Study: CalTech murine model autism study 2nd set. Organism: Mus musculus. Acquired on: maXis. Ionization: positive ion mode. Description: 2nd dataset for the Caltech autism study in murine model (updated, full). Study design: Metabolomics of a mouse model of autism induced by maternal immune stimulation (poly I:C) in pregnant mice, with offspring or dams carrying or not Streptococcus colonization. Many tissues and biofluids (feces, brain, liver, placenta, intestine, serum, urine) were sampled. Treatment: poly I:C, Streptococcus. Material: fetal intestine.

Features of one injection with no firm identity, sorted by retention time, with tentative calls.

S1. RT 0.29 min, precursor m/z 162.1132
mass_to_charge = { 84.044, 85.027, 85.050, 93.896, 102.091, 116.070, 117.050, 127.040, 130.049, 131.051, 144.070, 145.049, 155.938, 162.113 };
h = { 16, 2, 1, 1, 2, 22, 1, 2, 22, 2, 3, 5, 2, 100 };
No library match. Formula: undetermined. Neutral losses: C2H6O to 116.070. Low-mass fragments fit 116.070 C5H10NO2+, 102.091 C5H12NO+.

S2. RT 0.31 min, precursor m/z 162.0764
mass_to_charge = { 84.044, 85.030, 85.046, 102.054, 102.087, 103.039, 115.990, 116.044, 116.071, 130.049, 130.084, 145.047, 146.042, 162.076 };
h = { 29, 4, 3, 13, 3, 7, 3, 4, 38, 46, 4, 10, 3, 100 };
C6H12NO4+; most likely C6H11NO4 as [M+H]+. No structure assigned. Likely class: Carboxylic acids and derivatives. A better scan would help confirm this. Estimated probability 0.93.
Annotated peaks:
  162.076 precursor
  130.049 C5H8NO3+
  116.071 C5H10NO2+
  103.039 C4H7O3+
  102.054 C4H8NO2+
  84.044 C4H6NO+
Candidates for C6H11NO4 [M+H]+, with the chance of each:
  Glutamic acid gamma methyl ester, COC(=O)CCC(N)C(=O)O: 0.28
  not listed: 0.72

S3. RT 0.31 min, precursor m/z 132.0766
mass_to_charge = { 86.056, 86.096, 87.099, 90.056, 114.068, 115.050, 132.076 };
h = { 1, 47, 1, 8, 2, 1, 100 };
Composition C4H10N3O2+; not identified further.

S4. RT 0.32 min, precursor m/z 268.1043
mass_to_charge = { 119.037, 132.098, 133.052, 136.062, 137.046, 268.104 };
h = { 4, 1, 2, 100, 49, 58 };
[M+H]+ of C10H13N5O4, probably Adenosine, Nc1ncnc2c1ncn2C1OC(CO)C(O)C1O. Likely class: Purine nucleosides. Estimated probability 0.83.
Annotated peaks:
  268.104 precursor
  137.046 C5H5N4O+
  136.062 C5H6N5+ protonated adenine
Candidates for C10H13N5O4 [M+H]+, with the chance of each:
  Adenosine, Nc1ncnc2c1ncn2C1OC(CO)C(O)C1O: 0.83
  not listed: 0.17

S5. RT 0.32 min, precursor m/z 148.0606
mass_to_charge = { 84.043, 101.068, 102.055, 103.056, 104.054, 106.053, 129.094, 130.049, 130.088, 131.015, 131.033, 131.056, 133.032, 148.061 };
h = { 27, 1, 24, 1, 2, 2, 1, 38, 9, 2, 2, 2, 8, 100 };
[M+H]+ of C5H9NO4, probably glutamic acid, NC(CCC(=O)O)C(=O)O. Likely class: Carboxylic acids and derivatives. A better scan would help confirm this. Estimated probability 0.87.
Annotated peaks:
  148.061 precursor
  131.033 C5H7O4+
  130.049 C5H8NO3+
  102.055 C4H8NO2+
Candidates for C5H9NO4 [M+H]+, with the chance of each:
  glutamic acid, NC(CCC(=O)O)C(=O)O: 0.87
  not listed: 0.13

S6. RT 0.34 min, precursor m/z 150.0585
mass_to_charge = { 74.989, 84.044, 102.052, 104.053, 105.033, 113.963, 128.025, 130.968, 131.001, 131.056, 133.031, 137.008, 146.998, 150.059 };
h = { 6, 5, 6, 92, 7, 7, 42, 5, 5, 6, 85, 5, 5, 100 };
[M+H]+ of C5H11NO2S, probably Methionine, CSCCC(N)C(=O)O. Likely class: Carboxylic acids and derivatives. A better scan would help confirm this. Estimated probability 0.85.
Annotated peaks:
  150.059 precursor
  133.031 C5H9O2S+
  104.053 C4H10NS+
  84.044 C4H6NO+
  74.989 C2H3OS+
Candidates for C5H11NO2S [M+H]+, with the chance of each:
  Methionine, CSCCC(N)C(=O)O: 0.85
  not listed: 0.15

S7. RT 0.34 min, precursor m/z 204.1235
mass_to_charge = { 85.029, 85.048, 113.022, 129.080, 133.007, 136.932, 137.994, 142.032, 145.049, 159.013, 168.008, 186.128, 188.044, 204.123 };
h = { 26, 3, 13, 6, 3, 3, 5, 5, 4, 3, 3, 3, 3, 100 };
Composition C9H18NO4+; not identified further.

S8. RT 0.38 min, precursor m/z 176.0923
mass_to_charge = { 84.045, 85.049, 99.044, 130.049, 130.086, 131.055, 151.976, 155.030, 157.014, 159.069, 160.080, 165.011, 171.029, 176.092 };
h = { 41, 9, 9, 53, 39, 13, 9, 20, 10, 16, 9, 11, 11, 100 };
C7H14NO4+; most likely C7H13NO4 as [M+H]+. No structure assigned.

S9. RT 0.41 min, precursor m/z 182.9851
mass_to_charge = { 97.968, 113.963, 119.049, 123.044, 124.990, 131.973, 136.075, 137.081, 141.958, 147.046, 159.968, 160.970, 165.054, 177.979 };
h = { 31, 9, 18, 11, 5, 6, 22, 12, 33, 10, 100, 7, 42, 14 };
Reads as inorganic or metal-containing ion. Estimated probability 0.80.

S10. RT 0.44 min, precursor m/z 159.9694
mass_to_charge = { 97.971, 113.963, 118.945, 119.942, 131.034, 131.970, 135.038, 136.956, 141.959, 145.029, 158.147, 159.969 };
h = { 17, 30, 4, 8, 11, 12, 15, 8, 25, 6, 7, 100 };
Reads as inorganic or metal-containing ion. Estimated probability 0.80.

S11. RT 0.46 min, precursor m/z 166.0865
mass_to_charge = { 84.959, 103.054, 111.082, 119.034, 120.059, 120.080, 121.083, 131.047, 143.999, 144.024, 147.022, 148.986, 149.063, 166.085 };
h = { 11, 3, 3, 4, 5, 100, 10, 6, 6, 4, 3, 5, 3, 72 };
Phenylalanine, NC(Cc1ccccc1)C(=O)O; C9H11NO2, [M+H]+. No standard was run. Likely class: Carboxylic acids and derivatives. A better scan would help confirm this. Estimated probability 0.92.
Annotated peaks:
  166.085 precursor
  120.080 C8H10N+ phenylalanine immonium
Candidates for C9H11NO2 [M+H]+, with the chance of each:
  Phenylalanine, NC(Cc1ccccc1)C(=O)O: 0.92
  not listed: 0.08

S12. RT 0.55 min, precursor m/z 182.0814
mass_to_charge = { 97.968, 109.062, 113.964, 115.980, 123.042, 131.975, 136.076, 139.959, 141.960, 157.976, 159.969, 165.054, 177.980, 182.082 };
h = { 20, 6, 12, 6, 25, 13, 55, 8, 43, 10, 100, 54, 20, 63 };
Composition C9H12NO3+; not identified further. Much of the strong signal is not assigned to this ion.

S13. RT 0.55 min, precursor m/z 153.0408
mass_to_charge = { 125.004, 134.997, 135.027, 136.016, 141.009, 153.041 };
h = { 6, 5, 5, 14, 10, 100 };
Ion formula probably C5H5N4O2+.

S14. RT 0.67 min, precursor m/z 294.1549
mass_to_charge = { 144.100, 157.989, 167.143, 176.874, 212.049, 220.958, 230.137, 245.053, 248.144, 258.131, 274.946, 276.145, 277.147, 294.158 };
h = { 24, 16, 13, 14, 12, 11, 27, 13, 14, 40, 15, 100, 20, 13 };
C12H24NO7+; most likely C12H23NO7 as [M+H]+. No structure assigned.

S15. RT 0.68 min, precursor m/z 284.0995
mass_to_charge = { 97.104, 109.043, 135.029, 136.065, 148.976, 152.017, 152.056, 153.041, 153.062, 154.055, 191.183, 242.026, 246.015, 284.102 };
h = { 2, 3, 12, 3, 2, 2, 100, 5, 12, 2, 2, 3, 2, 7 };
C10H14N5O5+; most likely C10H13N5O5 as [M+H]+. No structure assigned. A better scan would help confirm this. Estimated probability 0.80.
Annotated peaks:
  284.102 precursor
  153.041 C5H5N4O2+
  135.029 C4H7O5+

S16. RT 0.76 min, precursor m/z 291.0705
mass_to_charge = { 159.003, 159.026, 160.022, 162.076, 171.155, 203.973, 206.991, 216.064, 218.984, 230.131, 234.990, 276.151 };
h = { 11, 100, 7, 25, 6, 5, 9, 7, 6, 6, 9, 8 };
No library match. Tentative formulas, best first: C10H12N4NaO5+ (56% of fragment height).

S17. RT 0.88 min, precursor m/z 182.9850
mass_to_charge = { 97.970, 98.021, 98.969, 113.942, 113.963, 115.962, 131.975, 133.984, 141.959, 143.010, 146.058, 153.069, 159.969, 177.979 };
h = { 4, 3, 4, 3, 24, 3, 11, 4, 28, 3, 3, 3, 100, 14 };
Reads as inorganic or metal-containing ion. Estimated probability 0.80.

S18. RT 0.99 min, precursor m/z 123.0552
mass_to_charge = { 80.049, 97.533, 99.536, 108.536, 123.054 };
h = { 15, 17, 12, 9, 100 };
Composition C6H7N2O+; not identified further. A better scan would help confirm this.

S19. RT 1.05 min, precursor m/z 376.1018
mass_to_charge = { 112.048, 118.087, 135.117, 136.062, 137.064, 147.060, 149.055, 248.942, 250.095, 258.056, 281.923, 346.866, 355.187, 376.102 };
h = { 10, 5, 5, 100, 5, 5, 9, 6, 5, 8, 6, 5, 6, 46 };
C12H19N5O7P+; most likely C12H18N5O7P as [M+H]+. No structure assigned. Likely class: Purine nucleotides. A better scan would help confirm this. Estimated probability 0.90.
Annotated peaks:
  376.102 precursor
  250.095 C8H17N3O4P+
  118.087 C5H12NO2+
Candidates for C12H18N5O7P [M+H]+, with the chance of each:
  CCOP(=O)(O)OCC1OC(n2cnc3c(N)ncnc32)C(O)C1O: 0.21
  not listed: 0.79

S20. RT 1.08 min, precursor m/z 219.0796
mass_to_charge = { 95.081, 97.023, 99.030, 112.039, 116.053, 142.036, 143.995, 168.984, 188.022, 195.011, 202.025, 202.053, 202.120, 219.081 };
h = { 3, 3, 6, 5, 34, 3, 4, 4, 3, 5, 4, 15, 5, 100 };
Ion formula probably C8H15N2O3S+. Likely class: Carboxylic acids and derivatives. Estimated probability 0.53.
Annotated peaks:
  219.081 precursor
  202.053 C8H12NO3S+
  116.053 C5H10NS+
  112.039 C5H6NO2+

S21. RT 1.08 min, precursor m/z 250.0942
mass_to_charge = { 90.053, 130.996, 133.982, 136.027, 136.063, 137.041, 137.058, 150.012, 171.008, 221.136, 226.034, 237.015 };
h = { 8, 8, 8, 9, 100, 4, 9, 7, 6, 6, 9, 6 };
C10H12N5O3+; most likely C10H11N5O3 as [M+H]+. No structure assigned. A better scan would help confirm this. Estimated probability 0.77.
Candidates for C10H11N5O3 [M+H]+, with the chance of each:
  Nc1ncnc2c1ncn2C1OC(CO)C=C1O: 0.09
  Nc1ncnc2c1ncn2C1C=C(O)C(CO)O1 (in silico): 0.05
  Nc1ncnc2c1ncn2C1OC(CO)C2OC21: 0.03
  not listed: 0.83

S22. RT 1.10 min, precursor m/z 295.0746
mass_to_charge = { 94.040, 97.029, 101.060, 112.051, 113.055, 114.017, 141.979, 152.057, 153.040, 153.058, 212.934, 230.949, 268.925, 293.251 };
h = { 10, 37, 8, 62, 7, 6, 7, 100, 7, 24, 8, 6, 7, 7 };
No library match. Formula: undetermined. Low-mass fragments fit 101.060 C5H9O2+, 97.029 C5H5O2+, 94.040 C4H4N3+.

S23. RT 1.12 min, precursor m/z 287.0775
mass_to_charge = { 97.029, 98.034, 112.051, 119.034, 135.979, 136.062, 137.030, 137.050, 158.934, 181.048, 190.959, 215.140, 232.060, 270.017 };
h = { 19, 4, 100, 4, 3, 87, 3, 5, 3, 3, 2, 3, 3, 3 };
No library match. Formula: undetermined. Low-mass fragments fit 136.062 C5H6N5+, 112.051 C4H6N3O+, 97.029 C5H5O2+.

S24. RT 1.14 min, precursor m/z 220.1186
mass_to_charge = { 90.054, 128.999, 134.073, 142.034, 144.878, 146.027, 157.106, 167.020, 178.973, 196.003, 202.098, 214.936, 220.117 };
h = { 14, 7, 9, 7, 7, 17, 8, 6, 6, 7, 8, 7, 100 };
Composition C9H18NO5+; not identified further. A better scan would help confirm this.

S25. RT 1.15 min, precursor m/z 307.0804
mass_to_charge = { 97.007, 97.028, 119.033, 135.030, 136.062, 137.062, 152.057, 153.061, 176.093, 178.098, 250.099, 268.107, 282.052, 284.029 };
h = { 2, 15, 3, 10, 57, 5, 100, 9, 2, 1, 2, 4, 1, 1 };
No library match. Formula: undetermined. Low-mass fragments fit 136.062 C5H6N5+, 135.030 C5H3N4O+.

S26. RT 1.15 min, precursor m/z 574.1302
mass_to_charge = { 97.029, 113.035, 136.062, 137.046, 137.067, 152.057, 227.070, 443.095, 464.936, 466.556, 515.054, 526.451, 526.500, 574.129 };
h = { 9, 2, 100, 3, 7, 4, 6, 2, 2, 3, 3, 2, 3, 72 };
Ion formula probably C19H25N7O12P+. Estimated probability 0.73.
Annotated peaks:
  574.129 precursor
  152.057 C5H6N5O+
  97.029 C5H5O2+
Candidates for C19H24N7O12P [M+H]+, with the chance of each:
  Nc1ncnc2c1ncn2C1OC(CO)C(OP(=O)(O)OCC2OC(n3ccc(=O)[nH]c3=O)C(O)C2O)C1O: 0.09
  Nc1ncnc2c1ncn2C1OC(CC2(n3ccc(=O)[nH]c3=O)OC(COP(=O)(O)O)C(O)C2O)C(O)C1O: 0.06
  Nc1ncnc2c1ncn2C1OC(CC2(CO)OC(n3ccc(=O)[nH]c3=O)C(O)C2OP(=O)(O)O)C(O)C1O: 0.06
  Uridylyladenosine, Nc1ncnc2c1ncn2C1OC(COP(=O)(O)OC2C(CO)OC(n3ccc(=O)[nH]c3=O)C2O)C(O)C1O: 0.05
  not listed: 0.74

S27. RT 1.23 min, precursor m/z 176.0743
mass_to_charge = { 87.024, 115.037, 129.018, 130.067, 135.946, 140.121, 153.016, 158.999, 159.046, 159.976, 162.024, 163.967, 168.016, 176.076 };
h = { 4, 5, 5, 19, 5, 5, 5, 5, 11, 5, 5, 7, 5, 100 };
Composition C7H14NO2S+; not identified further. A better scan would help confirm this.

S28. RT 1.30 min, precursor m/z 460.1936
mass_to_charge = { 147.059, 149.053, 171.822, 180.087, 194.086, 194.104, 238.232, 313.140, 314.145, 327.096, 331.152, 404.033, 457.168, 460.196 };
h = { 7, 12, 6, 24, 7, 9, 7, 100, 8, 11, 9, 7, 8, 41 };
Tentatively 5-methyltetrahydrofolic acid, CN1c2c(nc(N)[nH]c2=O)NCC1CNc1ccc(C(=O)NC(CCC(=O)O)C(=O)O)cc1 (C20H25N7O6, [M+H]+). Likely class: Carboxylic acids and derivatives. Estimated probability 0.56.
Annotated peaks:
  460.196 precursor
  331.152 C15H19N6O3+
  327.096 C15H13N5O4+•
Candidates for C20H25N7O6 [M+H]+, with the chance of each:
  5-methyltetrahydrofolic acid, CN1c2c(nc(N)[nH]c2=O)NCC1CNc1ccc(C(=O)NC(CCC(=O)O)C(=O)O)cc1: 0.56
  Nc1nc2c(c(=O)[nH]1)NC(CCNc1ccc(C(=O)NC(CCC(=O)O)C(=O)O)cc1)CN2: 0.17
  not listed: 0.27

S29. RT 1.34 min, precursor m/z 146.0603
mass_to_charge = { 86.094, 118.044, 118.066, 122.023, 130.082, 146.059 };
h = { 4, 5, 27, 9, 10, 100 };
Composition C9H8NO+; not identified further. May be an in-source fragment.
